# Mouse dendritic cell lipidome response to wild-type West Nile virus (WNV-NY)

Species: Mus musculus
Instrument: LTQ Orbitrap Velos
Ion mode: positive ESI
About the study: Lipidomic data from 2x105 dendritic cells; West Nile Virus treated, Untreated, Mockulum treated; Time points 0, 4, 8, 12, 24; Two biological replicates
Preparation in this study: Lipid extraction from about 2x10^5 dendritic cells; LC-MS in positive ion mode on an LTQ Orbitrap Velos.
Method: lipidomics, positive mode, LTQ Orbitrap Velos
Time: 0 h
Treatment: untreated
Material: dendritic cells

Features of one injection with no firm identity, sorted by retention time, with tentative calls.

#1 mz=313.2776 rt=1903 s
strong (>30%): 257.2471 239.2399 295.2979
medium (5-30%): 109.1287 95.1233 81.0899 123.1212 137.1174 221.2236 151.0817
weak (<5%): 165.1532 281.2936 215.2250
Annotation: Ion formula C19H37O3+; adduct and structure open. A better scan would help confirm this.

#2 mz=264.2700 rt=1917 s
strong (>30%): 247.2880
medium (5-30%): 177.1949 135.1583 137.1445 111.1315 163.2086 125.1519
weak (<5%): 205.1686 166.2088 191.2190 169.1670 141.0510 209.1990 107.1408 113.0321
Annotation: Ion formula probably C18H34N+. A better scan would help confirm this. Much of the strong signal is not assigned to this ion.

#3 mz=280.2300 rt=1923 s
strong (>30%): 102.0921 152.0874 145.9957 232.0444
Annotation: Ion formula probably C17H30NO2+.

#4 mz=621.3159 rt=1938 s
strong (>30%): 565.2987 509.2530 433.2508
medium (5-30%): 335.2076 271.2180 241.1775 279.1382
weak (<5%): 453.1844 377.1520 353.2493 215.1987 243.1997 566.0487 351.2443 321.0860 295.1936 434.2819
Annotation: Ion formula C33H51O7P2+; adduct and structure open. A better scan would help confirm this.

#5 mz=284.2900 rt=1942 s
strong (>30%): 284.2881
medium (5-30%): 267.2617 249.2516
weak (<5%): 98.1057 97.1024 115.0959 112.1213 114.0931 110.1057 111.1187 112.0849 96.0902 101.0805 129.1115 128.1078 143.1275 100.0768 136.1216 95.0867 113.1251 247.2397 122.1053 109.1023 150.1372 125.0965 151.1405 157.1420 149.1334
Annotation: Losses from the precursor: H2O + NH3 to 249.2516.

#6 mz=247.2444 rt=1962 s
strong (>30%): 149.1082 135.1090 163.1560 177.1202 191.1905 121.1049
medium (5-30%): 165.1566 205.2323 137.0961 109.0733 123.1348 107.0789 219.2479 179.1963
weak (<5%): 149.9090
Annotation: Ion formula C18H31+; adduct and structure open. A better scan would help confirm this. Much of the strong signal is not assigned to this ion.

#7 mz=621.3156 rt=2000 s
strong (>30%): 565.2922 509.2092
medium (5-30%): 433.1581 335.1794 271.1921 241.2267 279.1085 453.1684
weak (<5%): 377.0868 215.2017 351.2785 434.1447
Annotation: Likely formula C33H50O7P2 ([M+H]+, ion C33H51O7P2+). Class: Benzene and substituted derivatives. A better scan would help confirm this. Estimated probability 0.89.
Ranked candidates for C33H50O7P2 [M+H]+: 29% CC(C)(C)c1ccc(OP2OCC3(CO2)COP(=O)(Oc2ccc(C(C)(C)C)cc2C(C)(C)C)OC3)c(C(C)(C)C)c1; 3% CC(C)(C)c1ccc(OP2(=O)OCC3(CO2)COP(=O)(c2ccc(C(C)(C)C)cc2C(C)(C)C)OC3)c(C(C)(C)C)c1 (in silico); 68% other

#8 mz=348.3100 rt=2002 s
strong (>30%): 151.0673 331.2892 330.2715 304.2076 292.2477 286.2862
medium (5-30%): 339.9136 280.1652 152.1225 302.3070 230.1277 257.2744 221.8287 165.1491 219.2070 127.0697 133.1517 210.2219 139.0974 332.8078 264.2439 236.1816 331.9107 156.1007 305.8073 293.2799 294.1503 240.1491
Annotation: Losses from the precursor: CH2O2 to 302.3070, C4H8 to 292.2477.

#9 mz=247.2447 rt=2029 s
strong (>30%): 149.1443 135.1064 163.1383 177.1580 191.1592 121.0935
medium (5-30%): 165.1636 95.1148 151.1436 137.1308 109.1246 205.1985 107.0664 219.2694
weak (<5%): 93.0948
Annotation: Ion formula C18H31+; adduct and structure open. A better scan would help confirm this. Much of the strong signal is not assigned to this ion.

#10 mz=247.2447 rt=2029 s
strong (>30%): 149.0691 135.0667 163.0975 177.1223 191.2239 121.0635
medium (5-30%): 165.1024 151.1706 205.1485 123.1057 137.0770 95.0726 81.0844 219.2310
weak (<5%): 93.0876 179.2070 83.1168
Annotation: Ion formula C18H31+; adduct and structure open. A better scan would help confirm this. Much of the strong signal is not assigned to this ion.

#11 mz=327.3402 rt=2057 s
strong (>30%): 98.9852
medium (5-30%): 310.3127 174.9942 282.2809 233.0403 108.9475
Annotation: Fragments: 310.3127 C20H40NO+, 282.2809 C18H36NO+. Likely formula C20H42N2O ([M+H]+, ion C20H43N2O+).

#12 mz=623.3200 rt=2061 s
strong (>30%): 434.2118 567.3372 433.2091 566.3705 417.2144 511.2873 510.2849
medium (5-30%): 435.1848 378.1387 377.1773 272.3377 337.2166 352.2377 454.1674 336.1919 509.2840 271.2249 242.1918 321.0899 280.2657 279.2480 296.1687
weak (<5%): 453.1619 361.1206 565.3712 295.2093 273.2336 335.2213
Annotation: Ion formula probably C33H51O7P2+. The selected precursor is its M+2 isotope peak.

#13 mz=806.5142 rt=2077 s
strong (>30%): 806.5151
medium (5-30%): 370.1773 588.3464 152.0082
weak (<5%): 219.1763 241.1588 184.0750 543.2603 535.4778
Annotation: Fragments: 219.1763 C15H23O+, 152.0082 C3H3N3NaO3+. Tentatively CC(C)Cc1cc(Cn2c(=O)n(Cc3cc(CC(C)C)c(O)c(C(C)(C)C)c3)c(=O)n(Cc3cc(CC(C)C)c(O)c(C(C)(C)C)c3)c2=O)cc(C(C)(C)C)c1O or a related isomer (C48H69N3O6, [M+Na]+). Class: Benzene and substituted derivatives. Estimated probability 0.51.
Ranked candidates for C48H69N3O6 [M+Na]+: 30% Irganox 3114, CC(C)(C)c1cc(Cn2c(=O)n(Cc3cc(C(C)(C)C)c(O)c(C(C)(C)C)c3)c(=O)n(Cc3cc(C(C)(C)C)c(O)c(C(C)(C)C)c3)c2=O)cc(C(C)(C)C)c1O; 3% CC(C)Cc1cc(Cn2c(=O)n(Cc3cc(CC(C)C)c(O)c(C(C)(C)C)c3)c(=O)n(Cc3cc(CC(C)C)c(O)c(C(C)(C)C)c3)c2=O)cc(C(C)(C)C)c1O; 67% other

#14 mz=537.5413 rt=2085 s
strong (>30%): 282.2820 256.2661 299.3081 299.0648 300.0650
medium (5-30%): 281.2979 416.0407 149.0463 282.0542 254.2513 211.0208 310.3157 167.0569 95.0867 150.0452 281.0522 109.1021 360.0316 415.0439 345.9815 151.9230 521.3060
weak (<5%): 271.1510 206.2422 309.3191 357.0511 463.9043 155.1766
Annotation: Ion formula probably C34H69N2O2+. The call may need more than this one scan. Estimated probability 0.63.
Ranked candidates for C34H68N2O2 [M+H]+: 36% N-[2-(hexadecanoylamino)ethyl]hexadecanamide, CCCCCCCCCCCCCCCC(=O)NCCNC(=O)CCCCCCCCCCCCCCC; 64% other

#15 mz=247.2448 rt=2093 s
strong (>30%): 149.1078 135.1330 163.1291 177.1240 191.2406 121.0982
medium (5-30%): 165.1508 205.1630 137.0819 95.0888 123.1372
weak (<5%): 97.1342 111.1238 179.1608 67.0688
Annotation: Ion formula C18H31+; adduct and structure open. A better scan would help confirm this. Much of the strong signal is not assigned to this ion.

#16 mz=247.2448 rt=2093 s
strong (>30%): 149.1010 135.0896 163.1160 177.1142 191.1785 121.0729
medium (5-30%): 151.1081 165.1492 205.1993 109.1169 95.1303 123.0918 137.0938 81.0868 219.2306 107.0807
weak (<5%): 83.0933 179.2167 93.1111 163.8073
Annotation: Ion formula C18H31+; adduct and structure open. A better scan would help confirm this. Much of the strong signal is not assigned to this ion.

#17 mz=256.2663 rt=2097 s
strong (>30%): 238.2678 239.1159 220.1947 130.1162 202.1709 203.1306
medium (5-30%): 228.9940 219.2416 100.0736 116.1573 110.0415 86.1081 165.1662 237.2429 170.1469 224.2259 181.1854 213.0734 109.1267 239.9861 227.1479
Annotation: Ion formula probably C16H34NO+. A better scan would help confirm this. Much of the strong signal is not assigned to this ion.

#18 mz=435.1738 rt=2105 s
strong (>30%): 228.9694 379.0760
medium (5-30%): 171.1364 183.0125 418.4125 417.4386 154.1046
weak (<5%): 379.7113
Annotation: Ion formula probably C19H33O7P2+. A better scan would help confirm this.

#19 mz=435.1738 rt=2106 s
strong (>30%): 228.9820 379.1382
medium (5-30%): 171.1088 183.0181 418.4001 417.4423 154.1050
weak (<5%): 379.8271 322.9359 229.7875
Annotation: Likely formula C19H32O7P2 ([M+H]+, ion C19H33O7P2+). A better scan would help confirm this. Estimated probability 0.76.
Ranked candidates for C19H32O7P2 [M+H]+: 13% CC(C)(C)c1ccc(OP2OCC(CO)(COP(O)O)CO2)c(C(C)(C)C)c1 (in silico); 87% other
